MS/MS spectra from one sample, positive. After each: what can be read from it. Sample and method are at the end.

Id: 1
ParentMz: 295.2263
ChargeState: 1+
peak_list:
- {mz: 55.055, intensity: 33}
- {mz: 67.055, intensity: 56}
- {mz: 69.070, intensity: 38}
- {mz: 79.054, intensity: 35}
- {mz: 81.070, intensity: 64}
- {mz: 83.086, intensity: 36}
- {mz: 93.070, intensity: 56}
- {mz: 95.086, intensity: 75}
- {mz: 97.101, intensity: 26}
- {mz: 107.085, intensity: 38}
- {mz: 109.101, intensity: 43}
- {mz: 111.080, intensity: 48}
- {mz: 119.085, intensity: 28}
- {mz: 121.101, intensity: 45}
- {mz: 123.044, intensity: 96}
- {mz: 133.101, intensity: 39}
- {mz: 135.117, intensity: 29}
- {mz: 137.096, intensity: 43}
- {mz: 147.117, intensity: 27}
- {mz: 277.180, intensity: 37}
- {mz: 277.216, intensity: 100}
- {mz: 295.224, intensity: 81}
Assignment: Losses from the precursor: H2O to 277.216. Fragments with one fitting formula: 147.117 C11H15+, 137.096 C9H13O+, 135.117 C10H15+, 133.101 C10H13+, 123.044 C7H7O2+, 121.101 C9H13+, 119.085 C9H11+, 111.080 C7H11O+, 109.101 C8H13+, 107.085 C8H11+, 97.101 C7H13+, 95.086 C7H11+, 93.070 C7H9+, 83.086 C6H11+, 81.070 C6H9+, 79.054 C6H7+, 69.070 C5H9+, 67.055 C5H7+, 55.055 C4H7+. Elutes at 5.1 min.

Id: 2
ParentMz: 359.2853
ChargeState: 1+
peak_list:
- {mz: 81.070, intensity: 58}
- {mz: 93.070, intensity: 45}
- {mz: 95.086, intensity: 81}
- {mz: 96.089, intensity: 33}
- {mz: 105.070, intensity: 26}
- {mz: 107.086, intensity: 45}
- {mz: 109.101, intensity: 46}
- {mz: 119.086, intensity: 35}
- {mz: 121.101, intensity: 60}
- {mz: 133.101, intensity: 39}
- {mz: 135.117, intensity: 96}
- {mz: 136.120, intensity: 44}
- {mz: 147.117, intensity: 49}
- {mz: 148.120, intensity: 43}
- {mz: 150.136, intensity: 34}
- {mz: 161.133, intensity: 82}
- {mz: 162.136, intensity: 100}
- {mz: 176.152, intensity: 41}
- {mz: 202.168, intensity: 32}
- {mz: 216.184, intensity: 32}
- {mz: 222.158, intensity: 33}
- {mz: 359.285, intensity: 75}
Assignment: Fragments with one fitting formula: 147.117 C11H15+, 135.117 C10H15+, 133.101 C10H13+, 121.101 C9H13+, 119.086 C9H11+, 109.101 C8H13+, 107.086 C8H11+, 105.070 C8H9+, 95.086 C7H11+, 93.070 C7H9+, 81.070 C6H9+. Elutes at 5.2 min.

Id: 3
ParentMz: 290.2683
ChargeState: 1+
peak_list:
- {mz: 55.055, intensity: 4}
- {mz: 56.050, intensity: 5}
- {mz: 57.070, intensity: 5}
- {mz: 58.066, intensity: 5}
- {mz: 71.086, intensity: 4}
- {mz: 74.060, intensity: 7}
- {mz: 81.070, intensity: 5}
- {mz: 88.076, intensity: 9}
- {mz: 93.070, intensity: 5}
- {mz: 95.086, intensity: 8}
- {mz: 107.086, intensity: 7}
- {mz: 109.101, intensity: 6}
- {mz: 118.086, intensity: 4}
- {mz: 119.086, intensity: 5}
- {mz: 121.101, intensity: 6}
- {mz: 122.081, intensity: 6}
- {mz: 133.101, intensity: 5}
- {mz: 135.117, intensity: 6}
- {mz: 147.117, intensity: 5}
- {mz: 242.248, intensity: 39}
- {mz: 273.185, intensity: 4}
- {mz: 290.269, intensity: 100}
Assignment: Ion formula C16H36NO3+; adduct and structure open. This scan alone may not settle the call. Elutes at 5.1 min.
Candidates for C16H36NO3 [M]+, with the chance of each: dodecyl-hydroxy-bis(2-hydroxyethyl)azanium, CCCCCCCCCCCC[N+](O)(CCO)CCO: 30%; CCCCCCCCCCCC[N+](CO)(CO)CCO (in silico): 5%; not listed: 65%
Peaks: 290.269 = precursor; 242.248 = C15H32NO+ loss of CH4O2; 147.117 = C11H15+; 135.117 = C10H15+; 133.101 = C10H13+; 122.081 = C4H12NO3+; 121.101 = C9H13+; 119.086 = C9H11+; 118.086 = C5H12NO2+; 109.101 = C8H13+; 107.086 = C8H11+; 95.086 = C7H11+; 93.070 = C7H9+; 88.076 = C4H10NO+; 81.070 = C6H9+; 74.060 = C3H8NO+; 71.086 = C5H11+; 58.066 = C3H8N+; 57.070 = C4H9+; 56.050 = C3H6N+; 55.055 = C4H7+

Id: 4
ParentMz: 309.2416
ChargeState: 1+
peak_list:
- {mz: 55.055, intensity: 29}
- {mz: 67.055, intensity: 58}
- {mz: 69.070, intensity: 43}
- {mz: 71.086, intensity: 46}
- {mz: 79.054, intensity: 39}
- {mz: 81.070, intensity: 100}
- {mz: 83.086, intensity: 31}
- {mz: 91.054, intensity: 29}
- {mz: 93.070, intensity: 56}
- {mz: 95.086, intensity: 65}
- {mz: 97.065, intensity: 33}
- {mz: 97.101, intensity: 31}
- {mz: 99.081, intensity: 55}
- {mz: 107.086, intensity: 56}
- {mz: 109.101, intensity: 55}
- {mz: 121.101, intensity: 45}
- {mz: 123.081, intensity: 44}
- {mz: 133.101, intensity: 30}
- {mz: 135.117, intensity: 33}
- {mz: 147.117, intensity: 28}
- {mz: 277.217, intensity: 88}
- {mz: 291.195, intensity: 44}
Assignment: A weak lead: FA 18:3;O methyl ester, C19H32O3, [M+H]+. Elutes at 5.1 min.
Peaks: 277.217 = C18H29O2+ loss of CH4O; 147.117 = C11H15+; 135.117 = C10H15+; 133.101 = C10H13+; 123.081 = C8H11O+; 121.101 = C9H13+; 109.101 = C8H13+; 107.086 = C8H11+; 99.081 = C6H11O+; 97.101 = C7H13+; 97.065 = C6H9O+; 95.086 = C7H11+; 93.070 = C7H9+; 91.054 = C7H7+; 83.086 = C6H11+; 81.070 = C6H9+; 79.054 = C6H7+; 71.086 = C5H11+; 69.070 = C5H9+; 67.055 = C5H7+; 55.055 = C4H7+

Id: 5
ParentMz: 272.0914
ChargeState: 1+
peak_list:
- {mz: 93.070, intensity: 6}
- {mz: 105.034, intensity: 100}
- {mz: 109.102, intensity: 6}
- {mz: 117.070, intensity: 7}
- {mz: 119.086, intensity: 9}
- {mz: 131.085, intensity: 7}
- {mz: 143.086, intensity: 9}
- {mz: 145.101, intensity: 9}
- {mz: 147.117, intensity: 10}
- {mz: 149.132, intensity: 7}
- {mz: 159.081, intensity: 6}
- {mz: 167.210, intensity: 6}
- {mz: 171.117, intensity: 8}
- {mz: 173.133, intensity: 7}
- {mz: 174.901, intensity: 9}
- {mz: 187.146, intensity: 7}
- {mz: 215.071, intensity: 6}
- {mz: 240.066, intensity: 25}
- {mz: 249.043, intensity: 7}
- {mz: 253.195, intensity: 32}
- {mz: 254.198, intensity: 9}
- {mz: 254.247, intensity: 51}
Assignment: Ion C15H14NO4+, likely [M+H]+ of C15H13NO4; structure open. Class: Benzene and substituted derivatives. Elutes at 5.2 min.
Candidates for C15H13NO4 [M+H]+, with the chance of each: methyl 3-benzamido-2-hydroxybenzoate, COC(=O)c1cccc(NC(=O)c2ccccc2)c1O: 4%; methyl 2-benzamido-5-hydroxybenzoate, COC(=O)c1cc(O)ccc1NC(=O)c1ccccc1: 3%; COC(=O)c1cc(NC(=O)c2ccccc2)ccc1O (in silico): 3%; not listed: 90%
Peaks: 240.066 = C14H10NO3+ loss of CH4O; 215.071 = C13H11O3+ loss of C2H3NO; 159.081 = C11H11O+; 143.086 = C11H11+; 131.085 = C10H11+; 119.086 = C9H11+; 117.070 = C9H9+; 105.034 = C7H5O+; 93.070 = C7H9+

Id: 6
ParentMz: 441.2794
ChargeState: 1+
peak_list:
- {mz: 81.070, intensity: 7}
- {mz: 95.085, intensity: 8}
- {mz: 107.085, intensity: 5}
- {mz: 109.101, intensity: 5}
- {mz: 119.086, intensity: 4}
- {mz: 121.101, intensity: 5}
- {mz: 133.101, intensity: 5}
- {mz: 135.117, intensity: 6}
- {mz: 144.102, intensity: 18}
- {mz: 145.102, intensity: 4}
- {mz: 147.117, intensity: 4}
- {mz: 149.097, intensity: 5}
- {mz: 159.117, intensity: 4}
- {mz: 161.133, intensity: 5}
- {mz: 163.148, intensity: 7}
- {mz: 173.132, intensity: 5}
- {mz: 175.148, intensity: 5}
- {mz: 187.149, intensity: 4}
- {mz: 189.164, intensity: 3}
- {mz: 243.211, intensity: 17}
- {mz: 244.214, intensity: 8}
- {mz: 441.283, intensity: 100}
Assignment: Best ion formula, uncertain: C20H43NO7P+. The selected precursor is its M+1 isotope peak. Elutes at 4.9 min.

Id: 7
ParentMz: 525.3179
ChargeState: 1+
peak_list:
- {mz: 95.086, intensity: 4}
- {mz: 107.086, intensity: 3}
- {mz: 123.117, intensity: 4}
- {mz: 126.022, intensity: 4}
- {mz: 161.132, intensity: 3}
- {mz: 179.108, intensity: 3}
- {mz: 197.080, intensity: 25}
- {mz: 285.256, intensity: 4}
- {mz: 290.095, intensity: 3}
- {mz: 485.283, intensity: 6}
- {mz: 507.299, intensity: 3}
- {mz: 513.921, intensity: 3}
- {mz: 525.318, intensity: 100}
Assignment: Best ion formula, uncertain: C30H46NaO6+. Elutes at 5.1 min.
Peaks: 525.318 = precursor; 197.080 = C10H13O4+; 161.132 = C12H17+; 123.117 = C9H15+; 107.086 = C8H11+; 95.086 = C7H11+

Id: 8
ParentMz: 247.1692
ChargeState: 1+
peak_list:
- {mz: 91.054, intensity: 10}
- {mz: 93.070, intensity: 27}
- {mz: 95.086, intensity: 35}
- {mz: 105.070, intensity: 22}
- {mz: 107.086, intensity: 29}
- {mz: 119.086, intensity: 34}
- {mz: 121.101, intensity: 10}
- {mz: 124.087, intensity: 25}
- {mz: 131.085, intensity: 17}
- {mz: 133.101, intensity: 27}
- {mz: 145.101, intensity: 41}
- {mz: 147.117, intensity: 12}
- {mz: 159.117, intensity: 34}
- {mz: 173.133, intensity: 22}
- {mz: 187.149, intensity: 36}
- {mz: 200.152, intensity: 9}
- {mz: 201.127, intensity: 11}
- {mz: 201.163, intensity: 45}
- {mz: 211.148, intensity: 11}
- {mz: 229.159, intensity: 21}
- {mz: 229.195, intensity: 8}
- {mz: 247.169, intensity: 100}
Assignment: The ion at 124.087 would be the monomer if this is a proton-bound dimer. Losses from the precursor: H2O to 229.159, 2 H2O to 211.148, CH2O2 to 201.163, C2H4O2 to 187.149. Fragments with one fitting formula: 173.133 C13H17+, 159.117 C12H15+, 147.117 C11H15+, 145.101 C11H13+, 133.101 C10H13+, 131.085 C10H11+, 121.101 C9H13+, 119.086 C9H11+, 107.086 C8H11+, 105.070 C8H9+, 95.086 C7H11+, 93.070 C7H9+, 91.054 C7H7+. Elutes at 4.9 min.

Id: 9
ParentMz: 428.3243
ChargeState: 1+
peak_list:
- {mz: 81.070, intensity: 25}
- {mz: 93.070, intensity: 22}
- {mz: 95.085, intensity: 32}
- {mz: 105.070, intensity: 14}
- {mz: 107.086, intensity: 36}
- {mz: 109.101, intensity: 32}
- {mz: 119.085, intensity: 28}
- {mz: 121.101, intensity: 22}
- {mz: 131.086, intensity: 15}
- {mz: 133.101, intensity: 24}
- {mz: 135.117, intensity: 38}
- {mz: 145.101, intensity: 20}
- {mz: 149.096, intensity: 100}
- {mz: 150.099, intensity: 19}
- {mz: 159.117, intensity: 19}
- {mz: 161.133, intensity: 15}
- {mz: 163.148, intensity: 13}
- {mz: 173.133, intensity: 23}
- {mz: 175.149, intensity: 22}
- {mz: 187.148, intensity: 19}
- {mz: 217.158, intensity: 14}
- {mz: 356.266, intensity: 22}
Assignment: Best ion formula, uncertain: C28H43O3+. The selected precursor is its M+1 isotope peak. Elutes at 4.9 min.

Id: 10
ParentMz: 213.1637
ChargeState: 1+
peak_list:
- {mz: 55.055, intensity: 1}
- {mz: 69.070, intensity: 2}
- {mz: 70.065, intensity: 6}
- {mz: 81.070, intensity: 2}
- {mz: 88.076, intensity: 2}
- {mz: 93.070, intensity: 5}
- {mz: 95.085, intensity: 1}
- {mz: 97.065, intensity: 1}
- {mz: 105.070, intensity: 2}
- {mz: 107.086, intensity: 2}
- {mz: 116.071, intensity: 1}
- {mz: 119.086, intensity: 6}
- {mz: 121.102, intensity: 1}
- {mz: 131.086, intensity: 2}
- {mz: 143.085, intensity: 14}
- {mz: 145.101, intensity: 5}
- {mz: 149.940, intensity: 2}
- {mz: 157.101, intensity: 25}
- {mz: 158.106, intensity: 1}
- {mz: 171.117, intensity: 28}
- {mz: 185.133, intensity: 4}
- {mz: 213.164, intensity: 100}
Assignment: Losses from the precursor: C2H4 to 185.133, C3H6 to 171.117, C4H8 to 157.101, C5H8 to 145.101. Fragments with one fitting formula: 171.117 C13H15+, 157.101 C12H13+, 145.101 C11H13+, 143.085 C11H11+, 131.086 C10H11+, 119.086 C9H11+, 107.086 C8H11+, 105.070 C8H9+, 95.085 C7H11+, 93.070 C7H9+, 81.070 C6H9+, 69.070 C5H9+. Elutes at 5.0 min.

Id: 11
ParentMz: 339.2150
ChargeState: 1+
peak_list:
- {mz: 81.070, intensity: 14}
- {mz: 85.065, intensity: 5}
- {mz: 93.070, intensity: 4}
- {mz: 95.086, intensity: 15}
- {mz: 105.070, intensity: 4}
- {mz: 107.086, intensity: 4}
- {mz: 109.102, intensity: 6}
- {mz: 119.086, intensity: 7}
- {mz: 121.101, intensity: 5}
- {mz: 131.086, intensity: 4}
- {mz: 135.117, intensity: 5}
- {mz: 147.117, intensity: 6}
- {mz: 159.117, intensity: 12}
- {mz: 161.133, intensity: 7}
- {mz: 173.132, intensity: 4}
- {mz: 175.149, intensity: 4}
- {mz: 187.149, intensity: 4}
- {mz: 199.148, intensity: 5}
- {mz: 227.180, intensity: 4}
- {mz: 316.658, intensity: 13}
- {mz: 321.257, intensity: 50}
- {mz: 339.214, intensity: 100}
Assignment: Fragments with one fitting formula: 173.132 C13H17+, 161.133 C12H17+, 159.117 C12H15+, 147.117 C11H15+, 135.117 C10H15+, 131.086 C10H11+, 121.101 C9H13+, 119.086 C9H11+, 109.102 C8H13+, 107.086 C8H11+, 105.070 C8H9+, 95.086 C7H11+, 93.070 C7H9+, 85.065 C5H9O+, 81.070 C6H9+. Elutes at 5.2 min.

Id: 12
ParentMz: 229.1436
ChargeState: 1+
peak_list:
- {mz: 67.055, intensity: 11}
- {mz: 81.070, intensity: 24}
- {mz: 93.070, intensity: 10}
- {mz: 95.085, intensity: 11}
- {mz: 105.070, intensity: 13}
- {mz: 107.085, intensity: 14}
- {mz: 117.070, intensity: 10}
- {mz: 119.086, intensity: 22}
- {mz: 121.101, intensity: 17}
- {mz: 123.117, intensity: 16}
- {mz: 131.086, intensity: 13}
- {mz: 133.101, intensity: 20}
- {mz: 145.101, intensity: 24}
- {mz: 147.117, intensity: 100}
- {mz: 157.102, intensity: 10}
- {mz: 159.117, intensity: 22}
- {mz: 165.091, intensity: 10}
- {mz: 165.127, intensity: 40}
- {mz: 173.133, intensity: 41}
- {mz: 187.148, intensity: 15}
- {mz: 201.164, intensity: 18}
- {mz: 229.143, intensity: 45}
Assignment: Probably FA 12:2;O2, C12H20O4, as [M+H]+. Elutes at 5.0 min.
Peaks: 229.143 = precursor; 165.127 = C11H17O+ loss of CH2O2 + H2O; 165.091 = C10H13O2+ loss of C2H8O2; 157.102 = C12H13+ loss of H8O4; 147.117 = C11H15+ loss of CH6O4; 145.101 = C11H13+ loss of CH8O4; 133.101 = C10H13+ loss of C2H8O4; 131.086 = C10H11+ loss of C2H10O4; 123.117 = C9H15+; 121.101 = C9H13+; 119.086 = C9H11+; 117.070 = C9H9+; 107.085 = C8H11+; 105.070 = C8H9+; 95.085 = C7H11+; 93.070 = C7H9+; 81.070 = C6H9+; 67.055 = C5H7+

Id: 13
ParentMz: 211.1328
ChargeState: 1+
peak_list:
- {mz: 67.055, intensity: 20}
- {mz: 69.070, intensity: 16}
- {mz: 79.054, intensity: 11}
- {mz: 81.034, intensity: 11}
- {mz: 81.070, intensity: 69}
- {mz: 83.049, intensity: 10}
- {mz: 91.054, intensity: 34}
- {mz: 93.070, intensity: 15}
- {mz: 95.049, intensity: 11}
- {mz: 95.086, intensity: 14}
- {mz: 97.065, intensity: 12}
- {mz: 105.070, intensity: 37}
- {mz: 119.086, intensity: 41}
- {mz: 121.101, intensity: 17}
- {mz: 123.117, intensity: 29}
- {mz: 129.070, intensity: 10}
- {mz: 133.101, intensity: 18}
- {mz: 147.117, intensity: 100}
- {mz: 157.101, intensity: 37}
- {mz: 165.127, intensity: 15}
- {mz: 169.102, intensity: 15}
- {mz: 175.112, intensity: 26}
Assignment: A weak lead: FA 12:2;O2, C12H20O4, [M+H-H2O]+. Elutes at 5.0 min.
Peaks: 175.112 = C12H15O+ loss of 2 H2O; 165.127 = C11H17O+ loss of CH2O2; 157.101 = C12H13+ loss of 3 H2O; 147.117 = C11H15+ loss of CH2O2 + H2O; 133.101 = C10H13+ loss of C2H6O3; 129.070 = C10H9+ loss of C2H10O3; 123.117 = C9H15+ loss of C3H4O3; 121.101 = C9H13+ loss of C3H6O3; 119.086 = C9H11+ loss of C3H8O3; 105.070 = C8H9+; 97.065 = C6H9O+; 95.086 = C7H11+; 95.049 = C6H7O+; 93.070 = C7H9+; 91.054 = C7H7+; 83.049 = C5H7O+; 81.070 = C6H9+; 81.034 = C5H5O+; 79.054 = C6H7+; 69.070 = C5H9+; 67.055 = C5H7+

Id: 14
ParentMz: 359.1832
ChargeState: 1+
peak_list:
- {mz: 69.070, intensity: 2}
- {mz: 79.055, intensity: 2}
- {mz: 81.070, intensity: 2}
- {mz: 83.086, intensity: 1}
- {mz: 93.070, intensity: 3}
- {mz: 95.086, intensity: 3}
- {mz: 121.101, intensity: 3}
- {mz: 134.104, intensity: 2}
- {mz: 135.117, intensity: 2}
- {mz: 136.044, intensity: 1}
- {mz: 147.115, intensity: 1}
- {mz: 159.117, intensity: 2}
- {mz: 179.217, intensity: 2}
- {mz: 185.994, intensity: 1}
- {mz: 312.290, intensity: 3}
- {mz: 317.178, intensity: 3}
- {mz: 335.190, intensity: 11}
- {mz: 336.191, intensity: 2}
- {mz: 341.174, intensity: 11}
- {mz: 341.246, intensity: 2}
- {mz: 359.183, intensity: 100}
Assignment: Ion C19H28NaO5+, likely [M+Na]+ of C19H28O5; structure open. Elutes at 4.9 min.
Peaks: 359.183 = precursor; 341.174 = C19H26NaO4+ loss of H2O; 159.117 = C12H15+; 135.117 = C10H15+; 121.101 = C9H13+; 95.086 = C7H11+; 93.070 = C7H9+; 83.086 = C6H11+; 81.070 = C6H9+; 79.055 = C6H7+; 69.070 = C5H9+

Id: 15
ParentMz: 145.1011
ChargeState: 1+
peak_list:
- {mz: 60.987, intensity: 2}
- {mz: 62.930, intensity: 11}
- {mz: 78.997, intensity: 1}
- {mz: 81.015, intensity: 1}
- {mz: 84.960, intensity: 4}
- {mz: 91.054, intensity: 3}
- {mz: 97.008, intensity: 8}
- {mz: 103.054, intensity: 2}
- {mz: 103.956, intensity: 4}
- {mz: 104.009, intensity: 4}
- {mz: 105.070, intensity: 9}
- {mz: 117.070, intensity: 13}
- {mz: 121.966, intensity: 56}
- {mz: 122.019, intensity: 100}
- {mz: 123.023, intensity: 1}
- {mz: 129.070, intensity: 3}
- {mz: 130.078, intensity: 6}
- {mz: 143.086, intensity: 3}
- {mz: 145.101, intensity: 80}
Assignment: Ion formula C11H13+; adduct and structure open. This scan alone may not settle the call. Some main peaks are unassigned, so the spectrum may be mixed. Elutes at 5.0 min.

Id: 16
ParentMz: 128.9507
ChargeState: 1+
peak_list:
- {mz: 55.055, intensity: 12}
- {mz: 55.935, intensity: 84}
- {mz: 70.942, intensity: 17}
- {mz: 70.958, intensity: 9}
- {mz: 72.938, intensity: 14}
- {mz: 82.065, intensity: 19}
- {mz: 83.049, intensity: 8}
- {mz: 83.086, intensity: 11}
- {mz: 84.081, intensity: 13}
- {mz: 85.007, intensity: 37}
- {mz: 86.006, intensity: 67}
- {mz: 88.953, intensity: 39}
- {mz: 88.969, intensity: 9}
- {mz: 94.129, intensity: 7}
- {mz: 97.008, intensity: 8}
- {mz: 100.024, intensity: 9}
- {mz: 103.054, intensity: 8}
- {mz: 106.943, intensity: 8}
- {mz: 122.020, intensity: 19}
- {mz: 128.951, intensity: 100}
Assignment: Likely inorganic or metal-containing ion. Elutes at 5.2 min.

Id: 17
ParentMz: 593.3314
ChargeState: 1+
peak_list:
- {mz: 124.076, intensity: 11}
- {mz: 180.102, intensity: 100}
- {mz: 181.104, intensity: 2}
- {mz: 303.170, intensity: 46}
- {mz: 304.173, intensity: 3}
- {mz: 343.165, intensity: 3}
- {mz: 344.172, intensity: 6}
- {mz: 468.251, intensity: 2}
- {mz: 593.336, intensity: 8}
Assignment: Likely Urobilinogen, CCC1=C(C)C(Cc2[nH]c(Cc3[nH]c(CC4NC(=O)C(C)=C4CC)c(C)c3CCC(=O)O)c(CCC(=O)O)c2C)NC1=O (C33H44N4O6, [M+H]+). Class: Tetrapyrroles and derivatives. Elutes at 5.1 min.
Candidates for C33H44N4O6 [M+H]+, with the chance of each: Urobilinogen, CCC1=C(C)C(Cc2[nH]c(Cc3[nH]c(CC4NC(=O)C(C)=C4CC)c(C)c3CCC(=O)O)c(CCC(=O)O)c2C)NC1=O: 70%; CCC1=C(C)C(Cc2[nH]c(Cc3[nH]c(CC4NC(=O)C(CC)=C4C)c(C)c3CCC(=O)O)c(CCC(=O)O)c2C)NC1=O: 6%; not listed: 24%
Peaks: 593.336 = precursor; 303.170 = C17H23N2O3+; 180.102 = C10H14NO2+; 124.076 = C7H10NO+

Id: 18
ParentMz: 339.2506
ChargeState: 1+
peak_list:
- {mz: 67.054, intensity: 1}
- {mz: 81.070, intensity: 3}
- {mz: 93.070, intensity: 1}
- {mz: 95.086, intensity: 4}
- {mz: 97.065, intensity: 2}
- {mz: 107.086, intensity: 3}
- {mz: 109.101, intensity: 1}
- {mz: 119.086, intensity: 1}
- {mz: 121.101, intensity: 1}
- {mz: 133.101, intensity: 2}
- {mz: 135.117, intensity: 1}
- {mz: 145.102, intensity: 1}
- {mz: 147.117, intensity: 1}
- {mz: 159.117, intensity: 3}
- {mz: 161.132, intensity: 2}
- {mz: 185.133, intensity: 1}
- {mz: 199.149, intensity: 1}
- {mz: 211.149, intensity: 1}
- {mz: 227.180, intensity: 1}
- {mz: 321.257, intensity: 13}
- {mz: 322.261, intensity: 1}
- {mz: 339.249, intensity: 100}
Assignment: Fragments with one fitting formula: 161.132 C12H17+, 135.117 C10H15+, 133.101 C10H13+, 121.101 C9H13+, 119.086 C9H11+, 109.101 C8H13+, 107.086 C8H11+, 97.065 C6H9O+, 95.086 C7H11+, 93.070 C7H9+, 81.070 C6H9+, 67.054 C5H7+. Elutes at 5.2 min.

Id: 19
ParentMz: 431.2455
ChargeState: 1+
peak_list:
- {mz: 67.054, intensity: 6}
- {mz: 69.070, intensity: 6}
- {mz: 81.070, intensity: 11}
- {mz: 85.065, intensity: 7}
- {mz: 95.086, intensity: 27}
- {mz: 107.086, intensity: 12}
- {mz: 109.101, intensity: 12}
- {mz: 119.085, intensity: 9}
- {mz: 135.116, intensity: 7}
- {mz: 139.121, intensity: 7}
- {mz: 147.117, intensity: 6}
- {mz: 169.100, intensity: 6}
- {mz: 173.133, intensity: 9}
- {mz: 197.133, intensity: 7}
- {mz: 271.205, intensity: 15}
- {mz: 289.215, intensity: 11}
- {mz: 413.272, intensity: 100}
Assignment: Fragments with one fitting formula: 173.133 C13H17+, 147.117 C11H15+, 135.116 C10H15+, 119.085 C9H11+, 109.101 C8H13+, 107.086 C8H11+, 95.086 C7H11+, 85.065 C5H9O+, 81.070 C6H9+, 69.070 C5H9+, 67.054 C5H7+. Elutes at 5.1 min.

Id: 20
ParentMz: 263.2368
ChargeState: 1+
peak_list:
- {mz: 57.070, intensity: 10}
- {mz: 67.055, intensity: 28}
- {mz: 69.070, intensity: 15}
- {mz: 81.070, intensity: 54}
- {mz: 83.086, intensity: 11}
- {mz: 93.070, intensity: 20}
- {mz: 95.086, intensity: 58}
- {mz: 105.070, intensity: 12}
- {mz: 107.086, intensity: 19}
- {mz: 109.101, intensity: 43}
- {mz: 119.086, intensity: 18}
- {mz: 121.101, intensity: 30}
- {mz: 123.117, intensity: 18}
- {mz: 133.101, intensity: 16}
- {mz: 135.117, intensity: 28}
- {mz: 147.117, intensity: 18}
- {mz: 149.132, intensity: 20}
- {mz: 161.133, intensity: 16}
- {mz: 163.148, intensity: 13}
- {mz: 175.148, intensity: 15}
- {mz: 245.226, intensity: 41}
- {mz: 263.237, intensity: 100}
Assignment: Ion formula C18H31O+; adduct and structure open. Class: Fatty Acyls. Elutes at 5.2 min.
Peaks: 263.237 = precursor; 245.226 = C18H29+ loss of H2O; 175.148 = C13H19+ loss of C5H12O; 163.148 = C12H19+; 161.133 = C12H17+; 149.132 = C11H17+; 147.117 = C11H15+; 135.117 = C10H15+; 133.101 = C10H13+; 123.117 = C9H15+; 121.101 = C9H13+; 119.086 = C9H11+; 109.101 = C8H13+; 107.086 = C8H11+; 105.070 = C8H9+; 95.086 = C7H11+; 93.070 = C7H9+; 83.086 = C6H11+; 81.070 = C6H9+; 69.070 = C5H9+; 67.055 = C5H7+; 57.070 = C4H9+

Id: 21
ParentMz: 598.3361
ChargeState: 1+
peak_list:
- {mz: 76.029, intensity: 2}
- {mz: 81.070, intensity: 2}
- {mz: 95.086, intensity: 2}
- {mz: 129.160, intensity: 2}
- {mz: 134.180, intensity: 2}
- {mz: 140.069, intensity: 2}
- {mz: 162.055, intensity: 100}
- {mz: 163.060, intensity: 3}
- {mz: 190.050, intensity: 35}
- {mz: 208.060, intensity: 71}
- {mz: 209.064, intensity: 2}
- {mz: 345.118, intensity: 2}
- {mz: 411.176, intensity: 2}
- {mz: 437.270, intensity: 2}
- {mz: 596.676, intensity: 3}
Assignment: Tentative formulas, best first: C27H53NO11P+ 0.21. Elutes at 5.2 min.

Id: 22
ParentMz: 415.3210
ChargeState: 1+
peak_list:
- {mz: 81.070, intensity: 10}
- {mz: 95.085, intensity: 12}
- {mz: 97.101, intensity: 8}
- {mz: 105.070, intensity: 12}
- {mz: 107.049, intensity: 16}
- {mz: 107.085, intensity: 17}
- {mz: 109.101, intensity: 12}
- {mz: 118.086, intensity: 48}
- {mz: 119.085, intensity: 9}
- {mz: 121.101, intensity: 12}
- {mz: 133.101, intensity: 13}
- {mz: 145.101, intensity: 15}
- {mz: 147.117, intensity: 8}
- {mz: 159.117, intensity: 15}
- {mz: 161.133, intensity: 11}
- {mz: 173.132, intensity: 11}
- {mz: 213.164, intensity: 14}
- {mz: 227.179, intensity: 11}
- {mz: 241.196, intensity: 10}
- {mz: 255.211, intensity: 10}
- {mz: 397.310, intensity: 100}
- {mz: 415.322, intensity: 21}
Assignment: [M+H-2H2O]+ of C27H46O5; probably trihydroxycholestanoic acid, CC(CCCC(C)C1CCC2C3C(O)CC4CC(O)CCC4(C)C3CC(O)C12C)C(=O)O or a near isomer. Class: Steroids and steroid derivatives. Elutes at 5.0 min.
Candidates for C27H46O5 [M+H-2H2O]+, with the chance of each: trihydroxycholestanoic acid, CC(CCCC(C)C1CCC2C3C(O)CC4CC(O)CCC4(C)C3CC(O)C12C)C(=O)O: 20%; CC(CCCC(C)C1CC(O)C2C3C(O)CC4CC(O)CCC4(C)C3CCC12C)C(=O)O: 6%; CCC1C(O)C2C(CC(O)C3(C)C(C(C)CC(C)C(=O)O)CCC23)C2(C)CCC(O)CC12: 4%; not listed: 70%
Peaks: 415.322 = precursor; 397.310 = C27H41O2+ loss of H2O; 255.211 = C19H27+; 241.196 = C18H25+; 227.179 = C17H23+; 213.164 = C16H21+; 173.132 = C13H17+; 161.133 = C12H17+; 159.117 = C12H15+; 147.117 = C11H15+; 145.101 = C11H13+; 133.101 = C10H13+; 121.101 = C9H13+; 119.085 = C9H11+; 109.101 = C8H13+; 107.085 = C8H11+; 107.049 = C7H7O+; 105.070 = C8H9+; 97.101 = C7H13+; 95.085 = C7H11+; 81.070 = C6H9+

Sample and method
Species: Mus musculus
MS platform: Q Exactive
Extract: methanol-water (1:1)
Time: pre sleep deprivation
Strain: C57BL/6N
Treatment: MV
Sleep: sleep deprivation
Method: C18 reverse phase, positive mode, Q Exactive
Latitude and longitude as deposited: 42.06 N, 87.67 W
Material: stool
Project: ONR Primary - Stool
Accession: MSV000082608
